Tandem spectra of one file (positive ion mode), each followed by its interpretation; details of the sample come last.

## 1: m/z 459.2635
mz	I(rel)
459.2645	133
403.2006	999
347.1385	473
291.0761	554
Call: Best ion formula, uncertain: C27H40O4P+. Eluted at 431 s.
Fragment ions: 459.2645 = C27H40O4P+ (precursor) | 403.2006 = C23H32O4P+ | 347.1385 = C19H24O4P+ | 291.0761 = C15H16O4P+

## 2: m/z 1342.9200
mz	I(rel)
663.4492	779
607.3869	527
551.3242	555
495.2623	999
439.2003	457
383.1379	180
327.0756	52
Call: Ion formula C84H130NO8P2+; adduct and structure open. This ion alone may not settle the call. Much of the strong signal is not assigned to this ion. Eluted at 432 s.

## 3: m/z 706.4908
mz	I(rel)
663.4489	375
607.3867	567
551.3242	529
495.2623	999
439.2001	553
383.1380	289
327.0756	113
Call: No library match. Ranked ion formulas (unconfirmed): C44H69NO4P+ (score 0.10, explains 100%). Eluted at 432 s.

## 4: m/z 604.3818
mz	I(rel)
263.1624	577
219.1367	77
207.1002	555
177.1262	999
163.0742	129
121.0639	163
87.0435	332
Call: Likely Cc1cc(CCC(=O)OCCOCCOCCOC(=O)CCc2cc(C)c(O)c(C(C)(C)C)c2)cc(C(C)(C)C)c1O (C34H50O8, [M+NH4]+). Eluted at 434 s.
Structure candidates for C34H50O8 [M+NH4]+, most likely first: Cc1cc(CCC(=O)OCCOCCOCCOC(=O)CCc2cc(C)c(O)c(C(C)(C)C)c2)cc(C(C)(C)C)c1O: 85% | other: 15%
Fragment ions: 263.1624 = C16H23O3+ | 219.1367 = C14H19O2+ | 207.1002 = C12H15O3+ | 177.1262 = C12H17O+ | 163.0742 = C10H11O2+ | 121.0639 = C8H9O+ | 87.0435 = C4H7O2+

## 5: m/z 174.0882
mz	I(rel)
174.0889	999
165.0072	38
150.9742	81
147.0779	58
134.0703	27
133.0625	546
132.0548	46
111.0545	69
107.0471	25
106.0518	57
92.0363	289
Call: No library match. Formula: undetermined. Precursor loses HCN to 147.0779. Eluted at 434 s.

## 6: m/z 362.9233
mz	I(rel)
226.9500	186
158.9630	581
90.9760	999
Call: Reads as inorganic or metal-containing ion. Eluted at 435 s.

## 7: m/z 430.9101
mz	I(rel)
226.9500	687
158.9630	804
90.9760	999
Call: Reads as inorganic or metal-containing ion. Eluted at 437 s.

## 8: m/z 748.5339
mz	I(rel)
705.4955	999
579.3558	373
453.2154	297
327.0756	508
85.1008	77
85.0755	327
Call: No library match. Formula: undetermined. Eluted at 437 s.

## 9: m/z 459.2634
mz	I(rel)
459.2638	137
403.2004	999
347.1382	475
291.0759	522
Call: Best ion formula, uncertain: C27H40O4P+. Eluted at 438 s.
Fragment ions: 459.2638 = C27H40O4P+ (precursor) | 403.2004 = C23H32O4P+ | 347.1382 = C19H24O4P+ | 291.0759 = C15H16O4P+

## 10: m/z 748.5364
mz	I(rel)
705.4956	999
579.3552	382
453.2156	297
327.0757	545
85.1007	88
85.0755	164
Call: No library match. Formula: undetermined. Eluted at 438 s.

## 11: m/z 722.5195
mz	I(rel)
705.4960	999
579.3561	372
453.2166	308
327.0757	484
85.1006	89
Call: Best ion formula, uncertain: C45H73NO4P+. Eluted at 438 s.
Structure candidates for C45H69O4P [M+NH4]+, most likely first: tris(4-nonylphenyl) phosphate, CCCCCCCCCc1ccc(OP(=O)(Oc2ccc(CCCCCCCCC)cc2)Oc2ccc(CCCCCCCCC)cc2)cc1: 20% | tris(2-nonylphenyl) phosphate, CCCCCCCCCc1ccccc1OP(=O)(Oc1ccccc1CCCCCCCCC)Oc1ccccc1CCCCCCCCC: 5% | (3-nonylphenyl) bis(4-nonylphenyl) phosphate, CCCCCCCCCc1ccc(OP(=O)(Oc2ccc(CCCCCCCCC)cc2)Oc2cccc(CCCCCCCCC)c2)cc1: 3% | CC(C)CCCCCCc1ccc(OP(=O)(Oc2ccc(CCCCCCC(C)C)cc2)Oc2ccc(CCCCCCC(C)C)cc2)cc1 (in silico): 3% | other: 69%
Fragment ions: 705.4960 = C45H70O4P+ | 579.3561 = C36H52O4P+ | 453.2166 = C27H34O4P+ | 327.0757 = C18H16O4P+ | 85.1006 = C6H13+

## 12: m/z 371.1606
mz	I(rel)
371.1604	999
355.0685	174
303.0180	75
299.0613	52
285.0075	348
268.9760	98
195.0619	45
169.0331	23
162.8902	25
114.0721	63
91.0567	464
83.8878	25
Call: Reads as siloxane background ion. Eluted at 439 s.

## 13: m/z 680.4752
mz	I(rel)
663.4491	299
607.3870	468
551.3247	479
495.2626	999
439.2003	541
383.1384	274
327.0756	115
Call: Likely Tris(2,4-di-tert-butylphenyl)phosphate, CC(C)(C)c1ccc(OP(=O)(Oc2ccc(C(C)(C)C)cc2C(C)(C)C)Oc2ccc(C(C)(C)C)cc2C(C)(C)C)c(C(C)(C)C)c1 (C42H63O4P, [M+NH4]+). Class: Organic phosphoric acids and derivatives. Eluted at 439 s.
Structure candidates for C42H63O4P [M+NH4]+, most likely first: Tris(2,4-di-tert-butylphenyl)phosphate, CC(C)(C)c1ccc(OP(=O)(Oc2ccc(C(C)(C)C)cc2C(C)(C)C)Oc2ccc(C(C)(C)C)cc2C(C)(C)C)c(C(C)(C)C)c1: 74% | other: 26%
Fragment ions: 663.4491 = C42H64O4P+ | 607.3870 = C38H56O4P+ | 551.3247 = C34H48O4P+ | 495.2626 = C30H40O4P+ | 439.2003 = C26H32O4P+ | 383.1384 = C22H24O4P+ | 327.0756 = C18H16O4P+

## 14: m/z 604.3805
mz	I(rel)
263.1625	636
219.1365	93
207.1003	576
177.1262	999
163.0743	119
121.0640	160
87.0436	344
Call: Likely Cc1cc(CCC(=O)OCCOCCOCCOC(=O)CCc2cc(C)c(O)c(C(C)(C)C)c2)cc(C(C)(C)C)c1O (C34H50O8, [M+NH4]+). Class: Benzene and substituted derivatives. Eluted at 440 s.
Structure candidates for C34H50O8 [M+NH4]+, most likely first: Cc1cc(CCC(=O)OCCOCCOCCOC(=O)CCc2cc(C)c(O)c(C(C)(C)C)c2)cc(C(C)(C)C)c1O: 85% | other: 15%
Fragment ions: 263.1625 = C16H23O3+ | 219.1365 = C14H19O2+ | 207.1003 = C12H15O3+ | 177.1262 = C12H17O+ | 163.0743 = C10H11O2+ | 121.0640 = C8H9O+ | 87.0436 = C4H7O2+

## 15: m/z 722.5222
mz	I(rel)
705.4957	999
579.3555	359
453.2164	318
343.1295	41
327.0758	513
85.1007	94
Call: Best ion formula, uncertain: C45H73NO4P+. Eluted at 440 s.
Structure candidates for C45H69O4P [M+NH4]+, most likely first: tris(4-nonylphenyl) phosphate, CCCCCCCCCc1ccc(OP(=O)(Oc2ccc(CCCCCCCCC)cc2)Oc2ccc(CCCCCCCCC)cc2)cc1: 20% | tris(2-nonylphenyl) phosphate, CCCCCCCCCc1ccccc1OP(=O)(Oc1ccccc1CCCCCCCCC)Oc1ccccc1CCCCCCCCC: 5% | (3-nonylphenyl) bis(4-nonylphenyl) phosphate, CCCCCCCCCc1ccc(OP(=O)(Oc2ccc(CCCCCCCCC)cc2)Oc2cccc(CCCCCCCCC)c2)cc1: 3% | CC(C)CCCCCCc1ccc(OP(=O)(Oc2ccc(CCCCCCC(C)C)cc2)Oc2ccc(CCCCCCC(C)C)cc2)cc1 (in silico): 3% | other: 69%
Fragment ions: 705.4957 = C45H70O4P+ | 579.3555 = C36H52O4P+ | 453.2164 = C27H34O4P+ | 327.0758 = C18H16O4P+ | 85.1007 = C6H13+

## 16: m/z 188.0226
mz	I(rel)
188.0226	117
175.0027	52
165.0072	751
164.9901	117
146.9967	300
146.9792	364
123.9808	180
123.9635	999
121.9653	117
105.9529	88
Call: Probably not a sample metabolite as such: iron adduct ion, FeC5H12N2O2+. Eluted at 441 s.

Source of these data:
Acquired on: Q Exactive
Run details: run type: blank
Dataset: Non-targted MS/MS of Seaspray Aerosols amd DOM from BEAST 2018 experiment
